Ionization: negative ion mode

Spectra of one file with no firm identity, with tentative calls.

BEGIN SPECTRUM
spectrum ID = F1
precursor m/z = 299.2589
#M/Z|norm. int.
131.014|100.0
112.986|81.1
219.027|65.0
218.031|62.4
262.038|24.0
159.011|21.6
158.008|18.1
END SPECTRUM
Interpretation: Best ion formula, uncertain: C18H35O3-. Some main peaks are unassigned, so the spectrum may be mixed.

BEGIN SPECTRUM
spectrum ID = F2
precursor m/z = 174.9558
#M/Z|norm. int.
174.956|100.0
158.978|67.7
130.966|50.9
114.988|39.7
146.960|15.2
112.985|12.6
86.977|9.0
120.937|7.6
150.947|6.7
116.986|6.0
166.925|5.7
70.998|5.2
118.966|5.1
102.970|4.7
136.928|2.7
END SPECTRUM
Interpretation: Reads as inorganic or metal-containing ion. Confidence 0.80.

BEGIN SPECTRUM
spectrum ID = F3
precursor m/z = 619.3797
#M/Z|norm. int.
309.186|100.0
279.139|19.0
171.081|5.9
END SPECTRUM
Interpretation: Best ion formula, uncertain: C42H51O4-. Confidence 0.50.
Fragment ions: 171.081 = C12H11O- | 279.139 = C19H19O2- | 309.186 = C21H25O2-

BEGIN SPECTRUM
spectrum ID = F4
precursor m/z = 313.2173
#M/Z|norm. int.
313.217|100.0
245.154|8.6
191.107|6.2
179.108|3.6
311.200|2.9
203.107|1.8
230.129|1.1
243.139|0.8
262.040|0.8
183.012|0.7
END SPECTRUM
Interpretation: Ion C21H29O2-, likely [M-H]- of C21H30O2; structure open. Likely class: Prenol lipids. Confidence 1.00.
Fragment ions: 179.108 = C11H15O2- loss of C10H14 | 191.107 = C12H15O2- loss of C9H14 | 203.107 = C13H15O2- loss of C8H14 | 243.139 = C16H19O2- loss of C5H10 | 245.154 = C16H21O2- loss of C5H8 | 313.217 = precursor
Ranked candidates for C21H30O2 [M-H]-: delta6-Cbd, C=C(C)C1CC=C(C)CC1c1c(O)cc(CCCCC)cc1O: 9% | exo-THC, C=C1CCC2C(C1)c1c(O)cc(CCCCC)cc1OC2(C)C: 7% | C=C(C)C1CC=C(C)C(c2c(O)cc(CCCCC)cc2O)C1: 3% | something else: 81%

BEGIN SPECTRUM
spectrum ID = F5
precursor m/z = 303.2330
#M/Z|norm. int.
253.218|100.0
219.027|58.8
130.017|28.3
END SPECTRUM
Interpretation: Best ion formula, uncertain: C20H31O2-. Confidence 0.84.
Fragment ions: 253.218 = C16H29O2- loss of C4H2

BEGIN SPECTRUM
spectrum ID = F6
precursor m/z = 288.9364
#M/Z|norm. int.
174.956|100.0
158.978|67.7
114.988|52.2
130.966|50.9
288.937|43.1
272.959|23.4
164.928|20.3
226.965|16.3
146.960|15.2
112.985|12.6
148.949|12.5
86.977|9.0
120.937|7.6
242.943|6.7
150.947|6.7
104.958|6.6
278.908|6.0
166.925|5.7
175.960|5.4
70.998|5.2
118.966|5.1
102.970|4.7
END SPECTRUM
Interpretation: Reads as inorganic or metal-containing ion. Confidence 0.80.

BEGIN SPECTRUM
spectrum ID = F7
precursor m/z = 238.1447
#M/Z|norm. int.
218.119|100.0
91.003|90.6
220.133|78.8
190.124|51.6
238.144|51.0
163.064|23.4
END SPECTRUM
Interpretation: [M-H]- of C13H21NO3; best candidate, uncertain: Salbutamol, CC(C)(C)NCC(O)c1ccc(O)c(CO)c1.

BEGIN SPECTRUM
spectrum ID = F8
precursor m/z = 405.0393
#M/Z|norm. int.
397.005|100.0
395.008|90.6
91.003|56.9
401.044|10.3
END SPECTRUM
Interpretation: Best ion formula, uncertain: C19H14ClO8-. Some main peaks are unassigned, so the spectrum may be mixed.

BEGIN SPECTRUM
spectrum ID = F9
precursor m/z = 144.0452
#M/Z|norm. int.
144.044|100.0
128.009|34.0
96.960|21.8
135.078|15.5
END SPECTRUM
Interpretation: Best ion formula, uncertain: C9H6NO-.

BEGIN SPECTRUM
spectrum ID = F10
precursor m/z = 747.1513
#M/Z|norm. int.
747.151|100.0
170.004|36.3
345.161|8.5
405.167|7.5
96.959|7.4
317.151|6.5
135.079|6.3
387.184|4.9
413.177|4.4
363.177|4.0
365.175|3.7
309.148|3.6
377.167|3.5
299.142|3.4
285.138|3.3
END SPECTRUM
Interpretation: Composition C37H35N2O9S3-; not identified further.

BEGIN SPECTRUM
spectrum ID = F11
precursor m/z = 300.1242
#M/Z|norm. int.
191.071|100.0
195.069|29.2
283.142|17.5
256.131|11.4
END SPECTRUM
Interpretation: Ion C17H18NO4-, likely [M-H]- of C17H19NO4; structure open. Likely class: Benzene and substituted derivatives. Confidence 0.79.
Fragment ions: 191.071 = C11H11O3- loss of C6H7NO | 195.069 = C13H9NO-•

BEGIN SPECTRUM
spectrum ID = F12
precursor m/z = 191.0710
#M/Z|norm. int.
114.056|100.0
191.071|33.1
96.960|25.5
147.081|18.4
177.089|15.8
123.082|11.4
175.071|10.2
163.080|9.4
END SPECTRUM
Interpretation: Mass differences fit CO2 to 147.081. Low-mass fragments fit 123.082 C8H11O-, 114.056 C5H8NO2-.

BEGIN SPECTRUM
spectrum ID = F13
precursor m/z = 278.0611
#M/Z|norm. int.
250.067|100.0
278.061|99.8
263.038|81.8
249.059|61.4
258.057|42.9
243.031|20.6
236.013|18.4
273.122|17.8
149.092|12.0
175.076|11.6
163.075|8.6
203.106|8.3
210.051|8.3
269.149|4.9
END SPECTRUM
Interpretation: Mass differences fit CO to 250.067, C3H6 to 236.013. Tentative formulas, best first: C12H12N3O3S-, score 0.72. Top candidate: [M-H]- of C12H13N3O3S. If C12H12N3O3S-: peaks explained: 250.067 C11H12N3O2S-, 236.013 C9H6N3O3S-.

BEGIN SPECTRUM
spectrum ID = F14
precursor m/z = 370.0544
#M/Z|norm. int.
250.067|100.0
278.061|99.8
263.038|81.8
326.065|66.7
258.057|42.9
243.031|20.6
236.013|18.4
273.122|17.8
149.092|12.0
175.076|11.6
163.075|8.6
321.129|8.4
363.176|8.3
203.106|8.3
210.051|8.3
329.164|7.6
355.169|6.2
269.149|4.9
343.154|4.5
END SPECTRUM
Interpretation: Mass differences fit CO2 to 326.065. Tentative formulas, best first: C14H16N3O5S2-, score 0.46.

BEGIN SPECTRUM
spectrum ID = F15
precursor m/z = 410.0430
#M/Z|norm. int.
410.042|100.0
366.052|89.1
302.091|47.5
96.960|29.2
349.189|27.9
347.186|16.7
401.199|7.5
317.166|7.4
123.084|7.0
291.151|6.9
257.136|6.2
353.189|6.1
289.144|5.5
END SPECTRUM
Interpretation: [M-H]- of C17H12F3N3O4S; a weak lead is Carboxylic acid celecoxib, NS(=O)(=O)c1ccc(-n2nc(C(F)(F)F)cc2-c2ccc(C(=O)O)cc2)cc1 or something close to it. Likely class: Azoles. Confidence 0.51.
Fragment ions: 96.960 = HO4S- | 302.091 = C16H11F3N3- loss of CO4S | 366.052 = C16H11F3N3O2S- loss of CO2 | 410.042 = precursor
Ranked candidates for C17H12F3N3O4S [M-H]-: Carboxylic acid celecoxib, NS(=O)(=O)c1ccc(-n2nc(C(F)(F)F)cc2-c2ccc(C(=O)O)cc2)cc1: 32% | NS(=O)(=O)c1ccc(-n2nc(C(F)(F)F)cc2-c2cccc(C(=O)O)c2)cc1 (in silico): 4% | something else: 64%

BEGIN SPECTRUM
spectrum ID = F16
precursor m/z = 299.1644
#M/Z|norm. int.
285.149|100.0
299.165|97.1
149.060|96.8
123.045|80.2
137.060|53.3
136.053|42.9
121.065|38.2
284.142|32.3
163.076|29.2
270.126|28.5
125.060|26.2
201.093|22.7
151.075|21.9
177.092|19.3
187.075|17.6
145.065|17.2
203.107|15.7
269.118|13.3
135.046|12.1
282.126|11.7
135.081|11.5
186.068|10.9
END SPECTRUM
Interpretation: Best ion formula, uncertain: C19H23O3-. Confidence 0.78.
Fragment ions: 121.065 = C8H9O- loss of C11H14O2 | 123.045 = C7H7O2- loss of C12H16O | 125.060 = C7H9O2- loss of C12H14O | 135.046 = C8H7O2- loss of C11H16O | 135.081 = C9H11O- loss of C10H12O2 | 136.053 = C8H8O2-• | 137.060 = C8H9O2- loss of C11H14O | 149.060 = C9H9O2- loss of C10H14O | 163.076 = C10H11O2- loss of C9H12O | 177.092 = C11H13O2- loss of C8H10O | 186.068 = C12H10O2-• | 201.093 = C13H13O2- loss of C6H10O | 203.107 = C13H15O2- loss of C6H8O | 269.118 = C17H17O3- loss of C2H6 | 270.126 = C17H18O3-• | 284.142 = C18H20O3-• | 285.149 = C18H21O3- loss of CH2 | 299.165 = precursor

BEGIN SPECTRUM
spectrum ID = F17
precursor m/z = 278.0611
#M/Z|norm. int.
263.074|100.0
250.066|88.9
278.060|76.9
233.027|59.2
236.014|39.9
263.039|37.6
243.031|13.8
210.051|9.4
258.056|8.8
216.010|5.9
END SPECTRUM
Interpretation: Mass differences fit CO to 250.066, C3H6 to 236.014.

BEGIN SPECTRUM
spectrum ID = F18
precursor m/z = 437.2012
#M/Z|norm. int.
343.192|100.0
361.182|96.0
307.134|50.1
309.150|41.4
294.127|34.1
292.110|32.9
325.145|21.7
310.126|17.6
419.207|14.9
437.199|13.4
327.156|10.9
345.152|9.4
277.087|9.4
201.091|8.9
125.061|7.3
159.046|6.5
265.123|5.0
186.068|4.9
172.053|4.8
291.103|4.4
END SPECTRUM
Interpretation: [M+HCOO]- of C22H29FO5; best candidate, uncertain: Dexamethasone, CC1CC2C3CCC4=CC(=O)C=CC4(C)C3(F)C(O)CC2(C)C1(O)C(=O)CO. Likely class: Steroids and steroid derivatives. Confidence 0.58.
Fragment ions: 125.061 = C7H9O2- | 159.046 = C10H7O2- | 291.103 = C16H16FO4- loss of C7H14O3 | 294.127 = C16H19FO4-• | 361.182 = C21H26FO4- loss of C2H4O3 | 437.199 = precursor
Ranked candidates for C22H29FO5 [M+HCOO]-: Dexamethasone, CC1CC2C3CCC4=CC(=O)C=CC4(C)C3(F)C(O)CC2(C)C1(O)C(=O)CO: 58% | Paramethasone, CC1CC2C3CC(F)C4=CC(=O)C=CC4(C)C3C(O)CC2(C)C1(O)C(=O)CO: 14% | CC1CC2C3CCC(O)(C(=O)CO)C3(C)CC(O)C2(F)C2(C)C=CC(=O)C=C12: 5% | something else: 23%

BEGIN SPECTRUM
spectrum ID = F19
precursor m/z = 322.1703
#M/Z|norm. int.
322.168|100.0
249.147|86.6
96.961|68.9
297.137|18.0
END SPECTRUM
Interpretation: Ion C14H28NO5S-, likely [M-H]- of C14H29NO5S; structure open.

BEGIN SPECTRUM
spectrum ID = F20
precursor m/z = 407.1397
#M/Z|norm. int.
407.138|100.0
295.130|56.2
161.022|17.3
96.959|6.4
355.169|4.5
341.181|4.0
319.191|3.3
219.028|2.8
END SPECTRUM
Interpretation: [M-H]- of C20H25ClN2O5; best candidate, uncertain: amlodipine, CCOC(=O)C1=C(COCCN)NC(C)=C(C(=O)OC)C1c1ccccc1Cl. Confidence 0.55.
Fragment ions: 161.022 = C4H5N2O5- | 295.130 = C14H19N2O5- loss of C6H5Cl | 355.169 = C20H23N2O4- loss of HClO | 407.138 = precursor
Ranked candidates for C20H25ClN2O5 [M-H]-: amlodipine, CCOC(=O)C1=C(COCCN)NC(C)=C(C(=O)OC)C1c1ccccc1Cl: 55% | something else: 45%

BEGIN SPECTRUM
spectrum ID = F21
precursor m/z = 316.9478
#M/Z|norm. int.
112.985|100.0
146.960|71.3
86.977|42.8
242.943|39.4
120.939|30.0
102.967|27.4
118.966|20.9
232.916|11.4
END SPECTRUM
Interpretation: Tentative formulas, best first: C10H6ClN2O4S2-, score 0.14.

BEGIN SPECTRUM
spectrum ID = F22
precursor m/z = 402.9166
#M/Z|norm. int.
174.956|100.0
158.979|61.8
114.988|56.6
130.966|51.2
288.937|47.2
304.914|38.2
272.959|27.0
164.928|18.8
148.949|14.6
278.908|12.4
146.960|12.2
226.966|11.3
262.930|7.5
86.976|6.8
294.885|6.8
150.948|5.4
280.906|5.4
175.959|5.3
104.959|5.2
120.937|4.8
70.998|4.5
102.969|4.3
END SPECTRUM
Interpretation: Reads as inorganic or metal-containing ion. Confidence 0.80.
